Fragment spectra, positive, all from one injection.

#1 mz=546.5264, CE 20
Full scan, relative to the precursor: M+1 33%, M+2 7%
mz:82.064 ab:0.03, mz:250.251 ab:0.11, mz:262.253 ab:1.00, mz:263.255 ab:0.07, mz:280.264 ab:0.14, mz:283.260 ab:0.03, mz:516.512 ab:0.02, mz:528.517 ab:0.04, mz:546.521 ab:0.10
Tentatively the lipid Cer 36:2;O2 (C36H69NO3, [M+H-H2O]+). Estimated probability 0.62. RT 566 s.
Assigned peaks: 546.521 = C36H68NO2+ (precursor) | 280.264 = C18H34NO+ | 262.253 = C18H32N+

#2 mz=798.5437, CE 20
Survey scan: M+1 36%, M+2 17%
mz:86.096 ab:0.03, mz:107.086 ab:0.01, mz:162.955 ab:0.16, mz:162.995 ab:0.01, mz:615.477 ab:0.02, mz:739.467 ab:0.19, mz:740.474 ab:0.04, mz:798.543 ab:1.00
Likely the lipid PC 34:1 (C42H82NO8P, [M+K]+). Estimated probability 0.72. RT 568 s.
Assigned peaks: 798.543 = C42H82KNO8P+ (precursor) | 739.467 = C39H73KO8P+ (C3H9N lost) | 162.955 = C2H5KO4P+ | 107.086 = C8H11+ | 86.096 = C5H12N+

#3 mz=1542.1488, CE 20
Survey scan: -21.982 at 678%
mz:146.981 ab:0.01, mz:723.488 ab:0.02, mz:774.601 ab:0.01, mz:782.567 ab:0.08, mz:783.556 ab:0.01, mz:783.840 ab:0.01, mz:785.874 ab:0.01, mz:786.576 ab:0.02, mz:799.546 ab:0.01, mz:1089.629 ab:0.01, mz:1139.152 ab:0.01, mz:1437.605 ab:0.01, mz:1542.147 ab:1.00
Tentative composition C84H164N2NaO16P2+. Another ion of the same compound would help confirm this. RT 568 s.

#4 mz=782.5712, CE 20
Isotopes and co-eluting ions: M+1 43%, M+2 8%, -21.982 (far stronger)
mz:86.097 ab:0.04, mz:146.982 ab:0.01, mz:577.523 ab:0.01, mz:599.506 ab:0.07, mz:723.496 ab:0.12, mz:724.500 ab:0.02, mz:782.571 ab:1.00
Tentative composition C42H82NNaO8P+. Estimated probability 0.85. RT 569 s.
Assigned peaks: 782.571 = C42H82NNaO8P+ (precursor) | 723.496 = C39H73NaO8P+ (C3H9N lost) | 146.982 = C2H5NaO4P+ | 86.097 = C5H12N+

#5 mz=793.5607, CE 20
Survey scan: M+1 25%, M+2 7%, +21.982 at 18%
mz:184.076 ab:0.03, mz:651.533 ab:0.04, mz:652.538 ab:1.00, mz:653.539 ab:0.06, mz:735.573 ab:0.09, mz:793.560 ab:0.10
Ion formula C45H79NO8P+; adduct and structure open. The selected precursor is its M+1 isotope peak. RT 579 s.

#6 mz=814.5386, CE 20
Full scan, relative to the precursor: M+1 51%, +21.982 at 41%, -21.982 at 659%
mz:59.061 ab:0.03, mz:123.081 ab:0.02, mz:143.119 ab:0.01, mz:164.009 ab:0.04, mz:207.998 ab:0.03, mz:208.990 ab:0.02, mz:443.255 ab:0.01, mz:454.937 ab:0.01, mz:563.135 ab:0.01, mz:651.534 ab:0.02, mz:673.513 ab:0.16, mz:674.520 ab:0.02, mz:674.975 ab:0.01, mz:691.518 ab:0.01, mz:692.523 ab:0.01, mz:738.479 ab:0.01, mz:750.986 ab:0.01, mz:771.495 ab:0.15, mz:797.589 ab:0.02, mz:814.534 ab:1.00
Tentative composition C45H78NNaO8P+. Estimated probability 0.82. RT 580 s.
Assigned peaks: 814.534 = C45H78NNaO8P+ (precursor) | 771.495 = C43H73NaO8P+ (C2H5N lost) | 691.518 = C43H73NaO3P+ (C2H5NO5 lost) | 207.998 = C3H8NNaO6P+ | 164.009 = C2H8NNaO4P+ | 123.081 = C8H11O+

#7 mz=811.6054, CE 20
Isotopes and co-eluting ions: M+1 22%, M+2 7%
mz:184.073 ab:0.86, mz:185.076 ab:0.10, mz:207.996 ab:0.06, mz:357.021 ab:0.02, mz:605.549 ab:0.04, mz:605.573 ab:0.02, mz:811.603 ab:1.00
Likely the lipid PC 38:4 (C46H84NO8P, [M+H]+). The selected precursor is its M+1 isotope peak. Estimated probability 0.88. RT 589 s.

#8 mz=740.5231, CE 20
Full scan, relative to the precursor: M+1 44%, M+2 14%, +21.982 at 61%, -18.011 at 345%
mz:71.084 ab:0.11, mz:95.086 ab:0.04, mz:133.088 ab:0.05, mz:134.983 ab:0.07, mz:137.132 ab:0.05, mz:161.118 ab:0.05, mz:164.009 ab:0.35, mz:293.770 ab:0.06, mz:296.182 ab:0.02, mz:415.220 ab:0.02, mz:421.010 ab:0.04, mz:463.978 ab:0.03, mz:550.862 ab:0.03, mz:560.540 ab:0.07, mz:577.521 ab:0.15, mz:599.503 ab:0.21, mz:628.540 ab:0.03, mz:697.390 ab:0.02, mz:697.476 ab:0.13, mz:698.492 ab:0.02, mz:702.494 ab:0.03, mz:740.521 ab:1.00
Likely the lipid PE 34:1 (C39H76NO8P, [M+Na]+). Estimated probability 0.74. RT 594 s.
Assigned peaks: 740.521 = C39H76NNaO8P+ (precursor) | 697.476 = C37H71NaO8P+ (C2H5N lost) | 560.540 = C37H70NO2+ (C2H6NaO6P lost) | 415.220 = C19H37NaO6P+ | 296.182 = C14H27NNaO4+ | 164.009 = C2H8NNaO4P+ | 161.118 = C8H17O3+ | 137.132 = C10H17+ | 134.983 = C3H4O4P+ | 95.086 = C7H11+

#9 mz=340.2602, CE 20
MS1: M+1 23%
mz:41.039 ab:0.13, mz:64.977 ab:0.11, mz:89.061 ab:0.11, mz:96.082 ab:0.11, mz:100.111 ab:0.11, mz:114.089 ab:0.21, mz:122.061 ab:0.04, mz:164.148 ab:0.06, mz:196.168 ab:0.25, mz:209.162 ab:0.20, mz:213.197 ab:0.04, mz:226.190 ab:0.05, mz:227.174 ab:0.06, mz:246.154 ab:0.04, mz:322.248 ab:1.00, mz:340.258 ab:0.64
Tentative composition C18H34N3O3+. This spectrum alone may not be enough to confirm it. Estimated probability 0.77. RT 599 s.
Structure candidates for C18H33N3O3 [M+H]+, most likely first: O=C1CCCCCNC(=O)CCCCCNC(=O)CCCCCN1: 0.43 | other: 0.57
Assigned peaks: 340.258 = C18H34N3O3+ (precursor) | 322.248 = C18H32N3O2+ (H2O lost) | 96.082 = C6H10N+ | 41.039 = C3H5+

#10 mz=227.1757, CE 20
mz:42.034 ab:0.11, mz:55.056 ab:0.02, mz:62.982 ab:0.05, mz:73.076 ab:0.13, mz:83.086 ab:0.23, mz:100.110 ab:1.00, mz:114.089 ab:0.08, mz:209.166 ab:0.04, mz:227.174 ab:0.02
Tentative composition C12H23N2O2+. This spectrum alone may not be enough to confirm it. Much of the strong signal is not assigned to this ion. RT 631 s.

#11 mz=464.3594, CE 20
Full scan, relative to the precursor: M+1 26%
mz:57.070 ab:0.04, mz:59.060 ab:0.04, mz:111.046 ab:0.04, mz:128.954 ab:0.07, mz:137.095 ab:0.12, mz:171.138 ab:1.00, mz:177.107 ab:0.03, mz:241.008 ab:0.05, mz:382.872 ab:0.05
[M+NH4]+ of C24H46O7; a weak lead is Tetraethylene glycol di(2-ethylhexanoate), CCCCC(CC)C(=O)OCCOCCOCCOCCOC(=O)C(CC)CCCC or something close to it. This spectrum alone may not be enough to confirm it. Estimated probability 0.54. RT 638 s.
Structure candidates for C24H46O7 [M+NH4]+, most likely first: Tetraethylene glycol di(2-ethylhexanoate), CCCCC(CC)C(=O)OCCOCCOCCOCCOC(=O)C(CC)CCCC: 0.48 | 2-[2-[2-(2-octanoyloxyethoxy)ethoxy]ethoxy]ethyl octanoate, CCCCCCCC(=O)OCCOCCOCCOCCOC(=O)CCCCCCC: 0.03 | other: 0.49
Assigned peaks: 171.138 = C10H19O2+

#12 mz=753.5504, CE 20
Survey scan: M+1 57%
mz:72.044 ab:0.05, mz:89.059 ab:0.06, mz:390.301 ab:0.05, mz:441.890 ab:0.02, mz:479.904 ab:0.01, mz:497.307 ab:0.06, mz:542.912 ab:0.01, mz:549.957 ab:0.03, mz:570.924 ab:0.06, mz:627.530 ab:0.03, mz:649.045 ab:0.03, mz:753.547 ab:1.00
Low-mass fragments fit 89.059 C4H9O2+, 72.044 C3H6NO+. RT 640 s.

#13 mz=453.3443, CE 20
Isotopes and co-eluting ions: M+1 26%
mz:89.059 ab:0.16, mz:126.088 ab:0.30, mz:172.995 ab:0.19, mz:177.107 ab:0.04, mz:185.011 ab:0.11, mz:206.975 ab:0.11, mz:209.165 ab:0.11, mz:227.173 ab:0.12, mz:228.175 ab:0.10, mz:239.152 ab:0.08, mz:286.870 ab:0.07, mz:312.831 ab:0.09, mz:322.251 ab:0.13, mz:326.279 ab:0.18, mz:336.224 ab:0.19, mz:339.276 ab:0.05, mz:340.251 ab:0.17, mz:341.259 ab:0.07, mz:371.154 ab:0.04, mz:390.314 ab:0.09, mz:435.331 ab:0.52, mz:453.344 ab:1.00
Losses from the precursor: H2O to 435.331. Low-mass fragments fit 89.059 C4H9O2+. RT 646 s.

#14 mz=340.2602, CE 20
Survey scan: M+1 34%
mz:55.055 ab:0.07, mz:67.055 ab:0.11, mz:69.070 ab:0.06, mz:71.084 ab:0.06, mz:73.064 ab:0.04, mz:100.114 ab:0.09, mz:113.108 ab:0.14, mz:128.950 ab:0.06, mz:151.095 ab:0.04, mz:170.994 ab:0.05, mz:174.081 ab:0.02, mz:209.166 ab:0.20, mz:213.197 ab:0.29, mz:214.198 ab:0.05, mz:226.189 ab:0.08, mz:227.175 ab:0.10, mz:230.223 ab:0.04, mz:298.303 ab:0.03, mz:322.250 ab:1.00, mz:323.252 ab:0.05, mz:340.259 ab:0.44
[M+H]+ of C18H33N3O3, probably O=C1CCCCCNC(=O)CCCCCNC(=O)CCCCCN1. A better scan would help confirm this. Estimated probability 0.70. RT 649 s.
Structure candidates for C18H33N3O3 [M+H]+, most likely first: O=C1CCCCCNC(=O)CCCCCNC(=O)CCCCCN1: 0.70 | other: 0.30
Assigned peaks: 340.259 = C18H34N3O3+ (precursor) | 322.250 = C18H32N3O2+ (H2O lost) | 230.223 = C12H28N3O+ (C6H6O2 lost) | 227.175 = C12H23N2O2+ (C6H11NO lost) | 69.070 = C5H9+

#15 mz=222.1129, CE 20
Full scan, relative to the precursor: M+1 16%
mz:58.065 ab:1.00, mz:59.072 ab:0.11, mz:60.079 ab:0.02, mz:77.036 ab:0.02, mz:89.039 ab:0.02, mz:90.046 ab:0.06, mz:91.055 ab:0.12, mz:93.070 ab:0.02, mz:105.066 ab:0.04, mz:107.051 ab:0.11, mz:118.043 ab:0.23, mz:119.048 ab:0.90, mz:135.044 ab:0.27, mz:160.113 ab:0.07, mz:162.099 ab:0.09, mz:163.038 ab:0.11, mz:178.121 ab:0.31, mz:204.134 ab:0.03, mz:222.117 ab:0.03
Ion formula C12H16NO3+; adduct and structure open. A better scan would help confirm this. Estimated probability 0.98. RT 653 s.
Assigned peaks: 163.038 = C9H7O3+ (C3H9N lost) | 135.044 = C8H7O2+ (C4H9NO lost) | 119.048 = C8H7O+ (C4H9NO2 lost) | 91.055 = C7H7+ (C5H9NO3 lost) | 58.065 = C3H8N+ (C9H8O3 lost)

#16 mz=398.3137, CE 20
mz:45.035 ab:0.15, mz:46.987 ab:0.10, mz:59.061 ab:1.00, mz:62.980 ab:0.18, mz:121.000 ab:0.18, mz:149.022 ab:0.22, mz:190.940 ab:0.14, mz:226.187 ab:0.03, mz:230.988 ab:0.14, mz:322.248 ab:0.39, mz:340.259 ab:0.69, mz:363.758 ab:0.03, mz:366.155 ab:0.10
Low-mass fragments fit 59.061 C2H7N2+. Tentative formulas, best first: C20H40N5O3+ (score 0.13, explains 50%). RT 656 s.

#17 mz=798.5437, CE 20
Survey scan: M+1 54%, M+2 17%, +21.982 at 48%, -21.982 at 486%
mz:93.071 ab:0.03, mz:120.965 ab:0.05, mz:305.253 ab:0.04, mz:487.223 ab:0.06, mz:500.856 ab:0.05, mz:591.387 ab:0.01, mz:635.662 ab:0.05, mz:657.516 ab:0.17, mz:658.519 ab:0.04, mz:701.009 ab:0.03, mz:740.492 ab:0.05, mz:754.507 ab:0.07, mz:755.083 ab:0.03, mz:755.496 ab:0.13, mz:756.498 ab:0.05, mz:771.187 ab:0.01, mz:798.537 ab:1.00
Ion formula C45H78NNaO7P+; adduct and structure open. Another ion of the same compound would help confirm this. RT 660 s.

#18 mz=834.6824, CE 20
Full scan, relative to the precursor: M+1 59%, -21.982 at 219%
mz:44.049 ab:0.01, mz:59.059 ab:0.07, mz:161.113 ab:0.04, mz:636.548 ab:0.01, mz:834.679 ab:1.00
Ion formula C48H93NNaO8+; adduct and structure open. Another ion of the same compound would help confirm this. RT 671 s.

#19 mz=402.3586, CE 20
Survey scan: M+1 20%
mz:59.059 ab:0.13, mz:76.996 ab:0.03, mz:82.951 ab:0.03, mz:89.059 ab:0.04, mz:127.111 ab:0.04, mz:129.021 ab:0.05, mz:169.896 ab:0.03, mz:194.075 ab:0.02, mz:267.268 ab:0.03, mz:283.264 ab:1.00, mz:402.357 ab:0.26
Tentative formulas, best first: C23H48NO4+ (score 0.83, explains 54%). If C23H48NO4+: fragment formulas: 283.264 C18H35O2+, 127.111 C8H15O+. RT 674 s.

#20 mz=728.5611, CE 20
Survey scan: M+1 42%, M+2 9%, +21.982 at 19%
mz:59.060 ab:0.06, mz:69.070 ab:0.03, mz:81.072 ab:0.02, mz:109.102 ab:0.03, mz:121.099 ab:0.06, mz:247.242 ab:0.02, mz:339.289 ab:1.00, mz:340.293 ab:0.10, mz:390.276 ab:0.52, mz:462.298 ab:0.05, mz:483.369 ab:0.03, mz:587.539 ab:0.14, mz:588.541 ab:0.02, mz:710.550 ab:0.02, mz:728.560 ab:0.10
Tentatively the lipid PE O-36:3 (C41H78NO7P, [M+H]+). Estimated probability 0.54. RT 676 s.
Assigned peaks: 728.560 = C41H79NO7P+ (precursor) | 587.539 = C39H71O3+ (C2H8NO4P lost) | 462.298 = C23H45NO6P+ | 390.276 = C20H41NO4P+ | 339.289 = C21H39O3+

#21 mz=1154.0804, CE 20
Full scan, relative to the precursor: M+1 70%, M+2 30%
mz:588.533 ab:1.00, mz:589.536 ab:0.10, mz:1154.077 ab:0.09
Ion formula C72H142N2NaO6+; adduct and structure open. Another ion of the same compound would help confirm this. Much of the strong signal is not assigned to this ion. RT 682 s.

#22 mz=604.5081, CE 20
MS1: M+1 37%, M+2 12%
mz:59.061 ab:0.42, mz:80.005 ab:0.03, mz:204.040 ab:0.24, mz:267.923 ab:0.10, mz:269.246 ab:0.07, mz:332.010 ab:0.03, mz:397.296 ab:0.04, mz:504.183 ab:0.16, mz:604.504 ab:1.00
Ion formula C36H71KNO3+; adduct and structure open. Another ion of the same compound would help confirm this. RT 683 s.

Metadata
Source given for the study: Mesocricetus auratus
Mass spectrometer: Agilent 6545 QTOF
This injection: material: Brain; chromatography: Reversed phase; Agilent InfinityLab Poroshell 120 EC-C18 (100 x 3mm,2.7um)
Title: Advanced Lipidomics Using UHPLC-ESI-QTOF-MS/MS Reveals Novel Lipids in Hibernating Syrian Hamsters
